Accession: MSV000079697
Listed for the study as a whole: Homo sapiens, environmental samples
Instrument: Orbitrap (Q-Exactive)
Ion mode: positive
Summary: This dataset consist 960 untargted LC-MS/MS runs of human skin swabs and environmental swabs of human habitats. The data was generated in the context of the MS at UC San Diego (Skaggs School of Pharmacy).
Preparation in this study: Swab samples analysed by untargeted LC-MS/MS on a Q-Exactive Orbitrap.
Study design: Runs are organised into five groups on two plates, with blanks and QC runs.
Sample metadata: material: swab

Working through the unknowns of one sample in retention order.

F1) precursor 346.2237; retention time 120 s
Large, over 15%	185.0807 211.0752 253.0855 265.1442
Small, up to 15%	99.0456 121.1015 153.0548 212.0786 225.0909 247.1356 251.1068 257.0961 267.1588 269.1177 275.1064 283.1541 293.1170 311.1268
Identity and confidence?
By mass alone: 121.1015 C9H13+.

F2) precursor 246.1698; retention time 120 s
Large, over 15%	86.0970 [C5H12N+ (loss of C7H12O4)] 124.0871
Small, up to 15%	81.0712 87.1011 95.0506 95.0870 98.0614 99.0456 109.0662 132.1037 153.0929 167.1086 209.1195 211.1358 246.1736
Best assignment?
Composition C12H24NO4+; not identified further. This scan alone may not settle the call.

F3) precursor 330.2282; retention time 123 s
Large, over 15%	86.0970 [C5H12N+] 169.0494 [C8H9O4+ (loss of C9H23NO)] 173.0830 [C11H11NO+•] 190.1074 [C8H16NO4+ (loss of C9H16O)] 200.1060 230.1386 [C11H20NO4+ (loss of C6H12O)] 231.1412 330.2298 [C17H32NO5+ (precursor)]
Small, up to 15%	116.0708 [C5H10NO2+] 123.0455 130.1242 136.0757 [C8H10NO+ (loss of C9H22O4)] 149.0619 151.0773 183.1039 185.1675 207.1267 215.1426 [C15H19O+ (loss of C2H13NO4)]
Identity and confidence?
Ion formula probably C17H32NO5+. This scan alone may not settle the call.

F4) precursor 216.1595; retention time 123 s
Large, over 15%	102.0553 [C4H8NO2+ (loss of C7H14O)] 183.1044 194.9434
Small, up to 15%	81.0709 [C6H9+ (loss of C5H13NO3)] 93.0712 95.0505 95.0870 99.0450 [C5H7O2+ (loss of C6H15NO)] 111.0818 127.1133 137.0971 [C9H13O+ (loss of C2H9NO2)] 155.1069 [C9H15O2+ (loss of C2H7NO)] 156.1115 181.0867 198.1493 [C11H20NO2+ (loss of H2O)] 199.0984 216.1607 [C11H22NO3+ (precursor)]
What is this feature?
Ion C11H22NO3+, likely [M+H]+ of C11H21NO3; structure open.

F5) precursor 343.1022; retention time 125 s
Large, over 15%	181.0494 [C9H9O4+ (loss of C6H10O5)]
Small, up to 15%	81.0349 89.0602 [C4H9O2+] 123.0444 [C7H7O2+] 133.0858 [C6H13O3+] 140.0468 155.0723 182.0529 199.0631 325.0912 [C15H17O8+ (loss of H2O)] 327.2017
Which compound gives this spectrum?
Ion C15H19O9+, likely [M+H-H2O]+ of C15H20O10; structure open. This scan alone may not settle the call.
Chance of each structure for C15H20O10 [M+H-H2O]+: 0.41 COc1cc(C(=O)OCC2OC(O)C(O)C(O)C2O)cc(OC)c1O; 0.07 Benzoic acid + 1O, 2MeO, O-Hex, COc1cc(C(=O)OC2OC(CO)C(O)C(O)C2O)cc(OC)c1O; 0.03 COc1cc(C(=O)OC2C(O)OC(CO)C(O)C2O)cc(OC)c1O; 0.49 not listed

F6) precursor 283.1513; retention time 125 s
Large, over 15%	265.1409 [C13H22NaO4+ (loss of H2O)] 283.1511 [C13H24NaO5+ (precursor)]
Small, up to 15%	95.0497 [C6H7O+ (loss of C7H17NaO4)] 99.0444 [C5H7O2+ (loss of C8H17NaO3)] 151.0388 225.1098 [C10H18NaO4+ (loss of C3H6O)] 247.1321 266.1443
What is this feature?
Ion C13H24NaO5+, likely [M+Na]+ of C13H24O5; structure open.

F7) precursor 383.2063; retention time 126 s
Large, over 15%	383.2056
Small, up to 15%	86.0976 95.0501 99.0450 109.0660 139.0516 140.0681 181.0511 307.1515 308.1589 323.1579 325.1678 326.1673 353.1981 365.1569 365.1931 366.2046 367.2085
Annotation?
Not annotated.

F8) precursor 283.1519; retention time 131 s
Large, over 15%	265.1414 [C13H22NaO4+ (loss of H2O)] 283.1514 [C13H24NaO5+ (precursor)]
Small, up to 15%	95.0495 [C6H7O+ (loss of C7H17NaO4)] 99.0444 [C5H7O2+ (loss of C8H17NaO3)] 109.0651 [C7H9O+ (loss of C6H15NaO4)] 115.0868 123.0805 [C8H11O+ (loss of C5H13NaO4)] 145.1010 [C11H13+ (loss of C2H11NaO5)] 153.0910 [C9H13O2+ (loss of C4H11NaO3)] 189.0909 205.1225 [C13H17O2+ (loss of H7NaO3)] 207.1014 217.1220 225.1131 229.1227 247.1324 251.0861 266.1447
Best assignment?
Ion formula probably C13H24NaO5+. This scan alone may not settle the call.

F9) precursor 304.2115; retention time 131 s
Large, over 15%	99.0445 [C5H7O2+] 137.0597 [C8H9O2+ (loss of C7H21NO3)] 139.0389 [C7H7O3+ (loss of C8H23NO2)] 143.1066 [C8H15O2+ (loss of C7H15NO3)] 147.0440 [C9H7O2+ (loss of C6H23NO3)] 149.0963 [C10H13O+ (loss of C5H17NO4)] 207.1379 [C13H19O2+ (loss of C2H11NO3)] 223.1326 [C13H19O3+ (loss of C2H11NO2)] 225.1483 [C13H21O3+ (loss of C2H9NO2)] 241.1470 243.1587 [C13H23O4+ (loss of C2H7NO)]
Small, up to 15%	101.0602 [C5H9O2+] 123.0806 [C8H11O+ (loss of C7H19NO4)] 125.0979 179.0726 181.0521 259.1582 304.2112 [C15H30NO5+ (precursor)]
Annotation?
Ion C15H30NO5+, likely [M+NH4]+ of C15H26O5; structure open. This scan alone may not settle the call.

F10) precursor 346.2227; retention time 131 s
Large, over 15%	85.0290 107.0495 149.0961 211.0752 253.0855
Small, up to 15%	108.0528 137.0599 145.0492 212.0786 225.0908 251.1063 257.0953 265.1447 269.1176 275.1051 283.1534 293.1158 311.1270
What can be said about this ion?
Ion formula probably C17H32NO6+. This scan alone may not settle the call. Much of the strong signal is not assigned to this ion.

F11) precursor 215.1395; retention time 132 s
Large, over 15%	95.0860 [C7H11+ (loss of C3H8N2O3)] 154.1225 [C9H16NO+ (loss of CH3NO2)] 155.1066 [C9H15O2+ (loss of CH4N2O)] 215.1391 [C10H19N2O3+ (precursor)]
Small, up to 15%	81.0705 [C6H9+ (loss of C4H10N2O3)] 83.0860 [C6H11+ (loss of C4H8N2O3)] 85.0402 [C3H5N2O+ (loss of C7H14O2)] 93.0705 [C7H9+ (loss of C3H10N2O3)] 97.1017 [C7H13+ (loss of C3H6N2O3)] 99.0445 [C5H7O2+ (loss of C5H12N2O)] 109.1015 [C8H13+ (loss of C2H6N2O3)] 125.0960 [C8H13O+ (loss of C2H6N2O2)] 126.1277 [C8H16N+ (loss of C2H3NO3)] 137.0960 [C9H13O+ (loss of CH6N2O2)] 156.1110 172.1331 [C9H18NO2+ (loss of HNCO)] 173.0597 179.1064
Identity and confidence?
Ion formula probably C10H19N2O3+.

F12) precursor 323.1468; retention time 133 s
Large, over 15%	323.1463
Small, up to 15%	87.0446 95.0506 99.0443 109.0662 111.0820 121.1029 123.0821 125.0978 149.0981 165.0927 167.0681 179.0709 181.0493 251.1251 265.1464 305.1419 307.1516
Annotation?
Composition C15H24NaO6+; not identified further. This scan alone may not settle the call.

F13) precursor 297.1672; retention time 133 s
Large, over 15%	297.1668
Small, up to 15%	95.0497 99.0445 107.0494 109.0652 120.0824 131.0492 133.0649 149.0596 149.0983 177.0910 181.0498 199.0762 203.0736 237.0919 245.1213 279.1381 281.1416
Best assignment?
By mass alone: 99.0445 C5H7O2+, 95.0497 C6H7O+.

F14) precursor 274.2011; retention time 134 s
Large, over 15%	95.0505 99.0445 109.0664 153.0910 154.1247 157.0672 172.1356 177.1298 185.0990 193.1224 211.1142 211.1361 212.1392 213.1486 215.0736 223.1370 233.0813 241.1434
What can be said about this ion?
Ion formula probably C14H28NO4+. This scan alone may not settle the call. Much of the strong signal is not assigned to this ion.

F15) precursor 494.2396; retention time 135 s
Large, over 15%	85.0289 [C4H5O2+] 131.0493 [C9H7O+] 133.0648 [C9H9O+] 211.0753 [C14H11O2+] 237.0905 [C16H13O2+] 279.1375 280.1407 297.1481 [C19H21O3+ (loss of C6H15NO6)] 298.1517
Small, up to 15%	97.0289 [C5H5O2+] 107.0494 [C7H7O+] 127.0392 [C6H7O3+] 145.0497 [C6H9O4+] 177.0911 [C11H13O2+] 185.0833 199.0786 225.0911 [C15H13O2+] 279.1094
Annotation?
Ion C25H36NO9+, likely [M+NH4]+ of C25H32O9; structure open.
